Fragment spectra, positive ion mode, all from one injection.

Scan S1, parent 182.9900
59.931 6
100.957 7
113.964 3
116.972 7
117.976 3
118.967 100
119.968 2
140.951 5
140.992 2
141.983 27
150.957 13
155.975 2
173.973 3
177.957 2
Reads as inorganic or metal-containing ion. RT = 354 s

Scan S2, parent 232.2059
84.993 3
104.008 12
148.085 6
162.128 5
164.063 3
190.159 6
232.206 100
Best ion formula, uncertain: C16H26N+. RT = 344 s

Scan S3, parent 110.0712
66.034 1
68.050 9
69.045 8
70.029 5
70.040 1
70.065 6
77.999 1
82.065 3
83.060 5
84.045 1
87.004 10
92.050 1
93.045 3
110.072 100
Losses from the precursor: NH3 to 93.045, HCN to 83.060. RT = 344 s

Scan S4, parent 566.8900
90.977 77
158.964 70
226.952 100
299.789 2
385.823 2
Reads as inorganic or metal-containing ion. RT = 351 s

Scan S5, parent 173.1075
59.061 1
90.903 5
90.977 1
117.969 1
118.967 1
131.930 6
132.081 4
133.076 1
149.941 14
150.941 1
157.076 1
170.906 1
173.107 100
Reads as inorganic or metal-containing ion. RT = 354 s

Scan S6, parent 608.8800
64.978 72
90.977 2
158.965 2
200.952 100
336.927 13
Reads as inorganic or metal-containing ion. RT = 350 s

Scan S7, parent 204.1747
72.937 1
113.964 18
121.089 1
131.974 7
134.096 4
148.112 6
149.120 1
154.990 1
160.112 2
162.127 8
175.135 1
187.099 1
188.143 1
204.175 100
Best ion formula, uncertain: C14H22N+. This scan alone may not settle the call. RT = 345 s

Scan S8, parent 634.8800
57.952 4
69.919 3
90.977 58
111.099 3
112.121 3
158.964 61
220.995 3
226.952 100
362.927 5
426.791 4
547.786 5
Reads as inorganic or metal-containing ion. RT = 353 s

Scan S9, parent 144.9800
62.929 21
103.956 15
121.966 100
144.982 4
Reads as inorganic or metal-containing ion. This scan alone may not settle the call. RT = 345 s

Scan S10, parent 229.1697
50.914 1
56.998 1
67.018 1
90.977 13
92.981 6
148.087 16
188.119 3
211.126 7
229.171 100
Not annotated. RT = 350 s

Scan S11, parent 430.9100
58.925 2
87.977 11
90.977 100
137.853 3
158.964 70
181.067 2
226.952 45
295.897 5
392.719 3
Reads as inorganic or metal-containing ion. RT = 347 s

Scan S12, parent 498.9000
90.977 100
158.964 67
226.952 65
Reads as salt cluster ion (C7H3O10F6Na6+). RT = 351 s

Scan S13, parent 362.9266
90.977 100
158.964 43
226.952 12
Reads as salt cluster ion (C5H5O10Na6+). RT = 347 s

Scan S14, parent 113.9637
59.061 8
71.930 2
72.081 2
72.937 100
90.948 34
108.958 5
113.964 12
Reads as iron adduct ion (FeC2H4NO+). RT = 353 s

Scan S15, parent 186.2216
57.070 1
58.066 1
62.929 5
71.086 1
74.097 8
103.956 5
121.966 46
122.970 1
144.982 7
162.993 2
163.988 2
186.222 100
Best ion formula, uncertain: C12H28N+. RT = 350 s

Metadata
Mass spectrometer: Q Exactive
Run type: blank
Method: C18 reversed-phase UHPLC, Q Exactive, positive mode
Project: SEED - Rat Cecum
Tags: SEED, CMI, rat, cecum
